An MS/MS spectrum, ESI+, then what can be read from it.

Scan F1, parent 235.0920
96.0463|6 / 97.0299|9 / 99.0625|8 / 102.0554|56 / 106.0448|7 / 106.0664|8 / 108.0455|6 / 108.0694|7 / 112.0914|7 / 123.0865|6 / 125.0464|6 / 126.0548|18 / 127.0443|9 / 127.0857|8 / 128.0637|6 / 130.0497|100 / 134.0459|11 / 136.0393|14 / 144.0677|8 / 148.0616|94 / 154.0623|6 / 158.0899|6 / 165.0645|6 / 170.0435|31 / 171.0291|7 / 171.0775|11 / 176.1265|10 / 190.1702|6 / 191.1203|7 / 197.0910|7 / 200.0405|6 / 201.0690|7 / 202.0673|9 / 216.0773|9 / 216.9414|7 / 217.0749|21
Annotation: Tentative composition C8H15N2O6+. Likely class: Carboxylic acids and derivatives. tR 86 s.
Annotated peaks: 96.0463 C5H6NO+ loss of C3H9NO5; 97.0299 C5H5O2+ loss of C3H10N2O4; 102.0554 C4H8NO2+ loss of C4H7NO4; 106.0664 C7H8N+ loss of CH7NO6; 108.0455 C6H6NO+ loss of C2H9NO5; 126.0548 C6H8NO2+ loss of C2H7NO4; 127.0857 C6H11N2O+ loss of C2H4O5; 130.0497 C5H8NO3+ loss of C3H7NO3; 134.0459 C4H8NO4+ loss of C4H7NO2; 136.0393 C7H6NO2+ loss of CH9NO4; 148.0616 C5H10NO4+ loss of C3H5NO2; 170.0435 C7H8NO4+ loss of CH7NO2; 171.0291 C7H7O5+ loss of CH8N2O; 171.0775 C7H11N2O3+ loss of CH2O2 + H2O

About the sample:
Study organism: Colostethus panamansis
Acquired on: maXis
Extract: ethyl acetate
Medium: R2A broth
Setting: dorsal skin
Project: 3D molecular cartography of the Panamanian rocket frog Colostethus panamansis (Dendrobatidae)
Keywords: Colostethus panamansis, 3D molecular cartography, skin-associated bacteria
